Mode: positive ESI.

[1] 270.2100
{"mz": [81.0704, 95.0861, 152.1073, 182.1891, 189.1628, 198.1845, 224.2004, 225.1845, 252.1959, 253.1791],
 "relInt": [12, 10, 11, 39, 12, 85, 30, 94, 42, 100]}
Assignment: No annotation. RT = 45.2 min

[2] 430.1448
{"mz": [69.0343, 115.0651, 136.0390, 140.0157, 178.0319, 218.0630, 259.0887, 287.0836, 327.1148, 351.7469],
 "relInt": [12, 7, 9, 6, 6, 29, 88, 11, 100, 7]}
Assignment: By mass alone: 69.0343 C4H5O+. Ranked ion formulas (unconfirmed): C21H24N3O5S+, score 0.14. RT = 45.2 min

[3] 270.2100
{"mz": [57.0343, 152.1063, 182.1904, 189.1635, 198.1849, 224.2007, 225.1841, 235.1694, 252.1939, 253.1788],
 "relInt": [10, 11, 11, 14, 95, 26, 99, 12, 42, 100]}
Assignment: By mass alone: 57.0343 C3H5O+. RT = 45.2 min

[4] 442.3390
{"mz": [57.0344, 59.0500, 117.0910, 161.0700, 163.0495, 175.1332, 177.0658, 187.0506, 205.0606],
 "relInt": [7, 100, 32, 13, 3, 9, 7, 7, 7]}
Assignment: [M+NH4]+ of C21H44O8, probably PPG (7), CC(O)COC(C)COC(C)COC(C)COC(C)COC(C)COC(C)CO. Class: Organooxygen compounds. Confidence 0.87. RT = 45.2 min.
Peak assignments: 57.0344 C3H5O+; 59.0500 C3H7O+; 117.0910 C6H13O2+; 175.1332 C9H19O3+
Chance of each structure for C21H44O8 [M+NH4]+: PPG (7), CC(O)COC(C)COC(C)COC(C)COC(C)COC(C)COC(C)CO, p=0.87; other, p=0.13

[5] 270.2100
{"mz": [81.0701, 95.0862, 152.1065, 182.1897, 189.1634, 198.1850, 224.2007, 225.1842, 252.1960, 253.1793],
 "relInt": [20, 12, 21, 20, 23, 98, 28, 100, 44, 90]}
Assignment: No confident match or formula. RT = 45.2 min

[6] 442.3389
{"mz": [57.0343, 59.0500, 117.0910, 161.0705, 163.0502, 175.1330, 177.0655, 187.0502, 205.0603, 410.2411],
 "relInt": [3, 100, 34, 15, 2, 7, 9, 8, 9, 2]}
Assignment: [M+NH4]+ of C21H44O8, probably PPG (7), CC(O)COC(C)COC(C)COC(C)COC(C)COC(C)COC(C)CO. Confidence 0.87. RT = 45.2 min.
Peak assignments: 59.0500 C3H7O+; 117.0910 C6H13O2+; 175.1330 C9H19O3+
Chance of each structure for C21H44O8 [M+NH4]+: PPG (7), CC(O)COC(C)COC(C)COC(C)COC(C)COC(C)COC(C)CO, p=0.87; other, p=0.13

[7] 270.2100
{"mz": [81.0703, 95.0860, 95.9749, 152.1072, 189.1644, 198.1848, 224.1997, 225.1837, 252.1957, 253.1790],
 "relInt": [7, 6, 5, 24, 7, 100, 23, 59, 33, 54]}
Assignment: Unassigned. RT = 45.2 min

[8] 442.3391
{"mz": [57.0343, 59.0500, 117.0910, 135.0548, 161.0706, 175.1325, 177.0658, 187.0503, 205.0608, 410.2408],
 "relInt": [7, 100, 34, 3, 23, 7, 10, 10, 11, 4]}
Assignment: [M+NH4]+ of C21H44O8, probably PPG (7), CC(O)COC(C)COC(C)COC(C)COC(C)COC(C)COC(C)CO. Class: Organooxygen compounds. Confidence 0.86. RT = 45.3 min.
Peak assignments: 57.0343 C3H5O+; 59.0500 C3H7O+; 117.0910 C6H13O2+; 175.1325 C9H19O3+
Chance of each structure for C21H44O8 [M+NH4]+: PPG (7), CC(O)COC(C)COC(C)COC(C)COC(C)COC(C)COC(C)CO, p=0.86; other, p=0.14

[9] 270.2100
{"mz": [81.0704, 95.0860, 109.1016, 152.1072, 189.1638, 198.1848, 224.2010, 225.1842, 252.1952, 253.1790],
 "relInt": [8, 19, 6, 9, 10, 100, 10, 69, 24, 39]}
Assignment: No confident match or formula. RT = 45.3 min

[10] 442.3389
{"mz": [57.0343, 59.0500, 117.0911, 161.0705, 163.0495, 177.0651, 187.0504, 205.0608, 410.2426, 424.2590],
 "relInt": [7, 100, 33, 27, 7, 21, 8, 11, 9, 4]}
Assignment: [M+NH4]+ of C21H44O8, probably PPG (7), CC(O)COC(C)COC(C)COC(C)COC(C)COC(C)COC(C)CO. Class: Organooxygen compounds. Confidence 0.87. RT = 45.3 min.
Peak assignments: 57.0343 C3H5O+; 59.0500 C3H7O+; 117.0911 C6H13O2+
Chance of each structure for C21H44O8 [M+NH4]+: PPG (7), CC(O)COC(C)COC(C)COC(C)COC(C)COC(C)COC(C)CO, p=0.87; other, p=0.13

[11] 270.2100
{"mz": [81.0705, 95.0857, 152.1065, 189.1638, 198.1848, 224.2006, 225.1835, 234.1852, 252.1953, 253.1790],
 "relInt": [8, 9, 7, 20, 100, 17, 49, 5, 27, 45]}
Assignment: Unassigned. RT = 45.3 min

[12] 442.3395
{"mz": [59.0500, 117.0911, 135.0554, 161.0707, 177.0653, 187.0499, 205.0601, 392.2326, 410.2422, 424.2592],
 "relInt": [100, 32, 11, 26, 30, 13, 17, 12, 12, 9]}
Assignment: [M+NH4]+ of C21H44O8, probably PPG (7), CC(O)COC(C)COC(C)COC(C)COC(C)COC(C)COC(C)CO. Class: Organooxygen compounds. Confidence 0.85. RT = 45.3 min.
Peak assignments: 59.0500 C3H7O+; 117.0911 C6H13O2+
Chance of each structure for C21H44O8 [M+NH4]+: PPG (7), CC(O)COC(C)COC(C)COC(C)COC(C)COC(C)COC(C)CO, p=0.85; other, p=0.15

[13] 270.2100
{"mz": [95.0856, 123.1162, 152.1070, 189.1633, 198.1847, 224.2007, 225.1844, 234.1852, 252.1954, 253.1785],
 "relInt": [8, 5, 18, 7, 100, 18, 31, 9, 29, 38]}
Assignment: No annotation. RT = 45.3 min

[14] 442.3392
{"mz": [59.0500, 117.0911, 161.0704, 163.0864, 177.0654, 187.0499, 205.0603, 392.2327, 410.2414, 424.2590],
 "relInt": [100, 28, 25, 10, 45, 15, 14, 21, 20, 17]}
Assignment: The ion is C21H48NO8+. This scan alone may not settle the call. Much of the strong signal is not assigned to this ion. RT = 45.3 min

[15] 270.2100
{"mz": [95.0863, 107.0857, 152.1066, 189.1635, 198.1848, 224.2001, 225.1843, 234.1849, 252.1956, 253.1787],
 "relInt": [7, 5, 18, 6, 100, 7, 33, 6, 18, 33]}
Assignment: Unknown. RT = 45.3 min

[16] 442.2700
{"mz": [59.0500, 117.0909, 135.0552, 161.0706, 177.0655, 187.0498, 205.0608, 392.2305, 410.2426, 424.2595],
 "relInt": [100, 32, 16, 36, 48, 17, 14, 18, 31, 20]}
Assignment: Best ion formula, uncertain: C25H36N3O4+. This spectrum alone may not be enough to confirm it. Confidence 0.59. RT = 45.3 min.
Peak assignments: 59.0500 C3H7O+; 117.0909 C6H13O2+; 135.0552 C7H7N2O+; 161.0706 C9H9N2O+; 177.0655 C9H9N2O2+; 187.0498 C10H7N2O2+; 205.0608 C10H9N2O3+; 392.2305 C24H30N3O2+ loss of CH6O2; 410.2426 C24H32N3O3+ loss of CH4O; 424.2595 C25H34N3O3+ loss of H2O

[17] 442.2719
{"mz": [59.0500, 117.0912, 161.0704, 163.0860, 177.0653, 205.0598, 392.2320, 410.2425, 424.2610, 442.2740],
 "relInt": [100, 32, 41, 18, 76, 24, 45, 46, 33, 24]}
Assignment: Mass differences fit H2O to 424.2610. By mass alone: 117.0912 C6H13O2+. RT = 45.4 min

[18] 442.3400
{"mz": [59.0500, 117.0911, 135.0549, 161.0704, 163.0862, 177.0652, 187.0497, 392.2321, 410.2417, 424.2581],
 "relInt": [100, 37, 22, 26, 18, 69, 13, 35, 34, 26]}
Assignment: Best ion formula, uncertain: C21H48NO8+. This scan alone may not settle the call. Much of the strong signal is not assigned to this ion. RT = 45.4 min

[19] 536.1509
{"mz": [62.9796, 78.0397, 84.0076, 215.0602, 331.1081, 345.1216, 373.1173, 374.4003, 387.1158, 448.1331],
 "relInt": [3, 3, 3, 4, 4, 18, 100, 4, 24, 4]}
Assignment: Best ion formula, uncertain: C27H26N3O7S+. Confidence 0.68. RT = 45.4 min.
Peak assignments: 345.1216 C21H17N2O3+ loss of C6H9NO4S; 373.1173 C22H17N2O4+ loss of C5H9NO3S

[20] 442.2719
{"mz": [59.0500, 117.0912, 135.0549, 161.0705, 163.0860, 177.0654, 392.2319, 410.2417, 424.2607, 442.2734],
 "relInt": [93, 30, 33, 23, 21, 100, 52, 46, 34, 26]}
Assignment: Best ion formula, uncertain: C25H36N3O4+. Confidence 0.59. RT = 45.4 min.
Peak assignments: 59.0500 C3H7O+; 117.0912 C6H13O2+; 135.0549 C7H7N2O+; 161.0705 C9H9N2O+; 163.0860 C9H11N2O+; 177.0654 C9H9N2O2+; 392.2319 C24H30N3O2+ loss of CH6O2; 410.2417 C24H32N3O3+ loss of CH4O; 424.2607 C25H34N3O3+ loss of H2O; 442.2734 C25H36N3O4+ precursor

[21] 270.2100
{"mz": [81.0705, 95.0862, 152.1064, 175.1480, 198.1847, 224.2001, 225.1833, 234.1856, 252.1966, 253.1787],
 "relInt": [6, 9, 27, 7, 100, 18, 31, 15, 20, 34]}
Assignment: Not annotated. RT = 45.4 min

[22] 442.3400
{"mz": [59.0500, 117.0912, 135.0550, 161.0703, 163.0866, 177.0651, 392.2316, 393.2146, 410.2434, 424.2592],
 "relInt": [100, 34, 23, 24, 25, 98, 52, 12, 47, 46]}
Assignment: Best ion formula, uncertain: C21H48NO8+. This scan alone may not settle the call. Much of the strong signal is not assigned to this ion. RT = 45.4 min

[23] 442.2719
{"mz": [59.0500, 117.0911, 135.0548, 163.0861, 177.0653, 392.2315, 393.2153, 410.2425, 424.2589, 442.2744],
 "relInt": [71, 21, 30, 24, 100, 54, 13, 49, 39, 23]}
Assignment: Best ion formula, uncertain: C25H36N3O4+. Confidence 0.59. RT = 45.4 min.
Peak assignments: 59.0500 C3H7O+; 117.0911 C6H13O2+; 135.0548 C7H7N2O+; 163.0861 C9H11N2O+; 177.0653 C9H9N2O2+; 392.2315 C24H30N3O2+ loss of CH6O2; 393.2153 C24H29N2O3+ loss of CH7NO; 410.2425 C24H32N3O3+ loss of CH4O; 424.2589 C25H34N3O3+ loss of H2O; 442.2744 C25H36N3O4+ precursor

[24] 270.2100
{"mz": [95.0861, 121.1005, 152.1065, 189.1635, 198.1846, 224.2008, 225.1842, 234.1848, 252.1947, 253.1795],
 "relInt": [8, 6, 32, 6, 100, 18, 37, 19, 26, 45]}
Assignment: No confident match or formula. RT = 45.4 min

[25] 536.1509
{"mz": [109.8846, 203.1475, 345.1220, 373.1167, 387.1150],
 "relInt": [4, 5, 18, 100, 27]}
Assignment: Best ion formula, uncertain: C27H26N3O7S+. Confidence 0.68. RT = 45.4 min.
Peak assignments: 345.1220 C21H17N2O3+ loss of C6H9NO4S; 373.1167 C22H17N2O4+ loss of C5H9NO3S; 387.1150 C23H19N2O2S+ loss of C4H7NO5

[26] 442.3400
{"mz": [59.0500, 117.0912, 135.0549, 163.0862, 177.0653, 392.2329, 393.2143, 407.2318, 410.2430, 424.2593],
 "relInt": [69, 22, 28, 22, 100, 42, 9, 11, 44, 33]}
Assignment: Best ion formula, uncertain: C21H48NO8+. This scan alone may not settle the call. Much of the strong signal is not assigned to this ion. RT = 45.4 min

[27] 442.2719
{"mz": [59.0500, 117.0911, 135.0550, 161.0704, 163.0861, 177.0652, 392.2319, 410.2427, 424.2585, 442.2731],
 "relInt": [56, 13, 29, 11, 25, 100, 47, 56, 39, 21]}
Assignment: Best ion formula, uncertain: C25H36N3O4+. Confidence 0.59. RT = 45.4 min.
Peak assignments: 59.0500 C3H7O+; 117.0911 C6H13O2+; 135.0550 C7H7N2O+; 161.0704 C9H9N2O+; 163.0861 C9H11N2O+; 177.0652 C9H9N2O2+; 392.2319 C24H30N3O2+ loss of CH6O2; 410.2427 C24H32N3O3+ loss of CH4O; 424.2585 C25H34N3O3+ loss of H2O; 442.2731 C25H36N3O4+ precursor

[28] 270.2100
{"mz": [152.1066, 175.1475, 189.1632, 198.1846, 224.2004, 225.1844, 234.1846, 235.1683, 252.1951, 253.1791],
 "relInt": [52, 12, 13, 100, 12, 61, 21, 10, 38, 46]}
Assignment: Unknown. RT = 45.4 min

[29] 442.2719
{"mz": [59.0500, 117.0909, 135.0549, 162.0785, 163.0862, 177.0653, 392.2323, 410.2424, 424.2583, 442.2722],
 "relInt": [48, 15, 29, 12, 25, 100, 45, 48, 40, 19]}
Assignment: Best ion formula, uncertain: C25H36N3O4+. Confidence 0.59. RT = 45.5 min.
Peak assignments: 59.0500 C3H7O+; 117.0909 C6H13O2+; 135.0549 C7H7N2O+; 162.0785 C9H10N2O+•; 163.0862 C9H11N2O+; 177.0653 C9H9N2O2+; 392.2323 C24H30N3O2+ loss of CH6O2; 410.2424 C24H32N3O3+ loss of CH4O; 424.2583 C25H34N3O3+ loss of H2O; 442.2722 C25H36N3O4+ precursor

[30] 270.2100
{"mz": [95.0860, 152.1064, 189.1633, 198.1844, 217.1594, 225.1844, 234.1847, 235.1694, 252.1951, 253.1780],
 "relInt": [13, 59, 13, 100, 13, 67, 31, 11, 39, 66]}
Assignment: No confident match or formula. RT = 45.5 min

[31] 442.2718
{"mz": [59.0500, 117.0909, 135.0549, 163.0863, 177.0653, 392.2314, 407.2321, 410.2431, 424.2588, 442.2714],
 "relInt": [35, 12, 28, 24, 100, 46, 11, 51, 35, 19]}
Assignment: Best ion formula, uncertain: C25H36N3O4+. Confidence 0.59. RT = 45.5 min.
Peak assignments: 59.0500 C3H7O+; 117.0909 C6H13O2+; 135.0549 C7H7N2O+; 163.0863 C9H11N2O+; 177.0653 C9H9N2O2+; 392.2314 C24H30N3O2+ loss of CH6O2; 407.2321 C25H31N2O3+ loss of H2O + NH3; 410.2431 C24H32N3O3+ loss of CH4O; 424.2588 C25H34N3O3+ loss of H2O; 442.2714 C25H36N3O4+ precursor

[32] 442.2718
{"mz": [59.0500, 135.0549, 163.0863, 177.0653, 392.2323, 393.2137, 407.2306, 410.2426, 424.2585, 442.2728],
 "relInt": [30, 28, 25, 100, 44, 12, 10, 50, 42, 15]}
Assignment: Best ion formula, uncertain: C25H36N3O4+. Confidence 0.59. RT = 45.5 min.
Peak assignments: 59.0500 C3H7O+; 135.0549 C7H7N2O+; 163.0863 C9H11N2O+; 177.0653 C9H9N2O2+; 392.2323 C24H30N3O2+ loss of CH6O2; 407.2306 C25H31N2O3+ loss of H2O + NH3; 410.2426 C24H32N3O3+ loss of CH4O; 424.2585 C25H34N3O3+ loss of H2O; 442.2728 C25H36N3O4+ precursor

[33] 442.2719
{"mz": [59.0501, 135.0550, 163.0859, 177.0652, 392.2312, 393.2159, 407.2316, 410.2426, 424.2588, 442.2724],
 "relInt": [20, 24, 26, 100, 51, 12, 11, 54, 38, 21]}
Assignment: Best ion formula, uncertain: C25H36N3O4+. Confidence 0.59. RT = 45.5 min.
Peak assignments: 135.0550 C7H7N2O+; 163.0859 C9H11N2O+; 177.0652 C9H9N2O2+; 392.2312 C24H30N3O2+ loss of CH6O2; 393.2159 C24H29N2O3+ loss of CH7NO; 407.2316 C25H31N2O3+ loss of H2O + NH3; 410.2426 C24H32N3O3+ loss of CH4O; 424.2588 C25H34N3O3+ loss of H2O; 442.2724 C25H36N3O4+ precursor

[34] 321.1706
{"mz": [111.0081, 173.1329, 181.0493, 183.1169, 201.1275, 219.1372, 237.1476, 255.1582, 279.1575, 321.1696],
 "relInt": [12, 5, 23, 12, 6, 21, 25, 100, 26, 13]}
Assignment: C18H25O5+; most likely C18H24O5 as [M+H]+. No structure assigned. Confidence 0.75. RT = 45.5 min.
Peak assignments: 111.0081 C5H3O3+; 173.1329 C13H17+ loss of C5H8O5; 181.0493 C9H9O4+ loss of C9H16O; 183.1169 C14H15+ loss of C4H10O5; 201.1275 C14H17O+ loss of C4H8O4; 219.1372 C14H19O2+ loss of C4H6O3; 237.1476 C14H21O3+ loss of C4H4O2; 255.1582 C14H23O4+ loss of C4H2O; 279.1575 C16H23O4+ loss of C2H2O; 321.1696 C18H25O5+ precursor
Chance of each structure for C18H24O5 [M+H]+: CCCCCCCC1=C(c2cc(O)cc(=O)o2)C(=O)CC(O)C1 (in silico), p=0.15; other, p=0.85

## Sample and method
Source: Streptomyces coelicolor
Acquired on: Diones UltiMate 3000
Preparation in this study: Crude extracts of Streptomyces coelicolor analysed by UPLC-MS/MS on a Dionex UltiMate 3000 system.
Data set: Streptomyces data August 2019
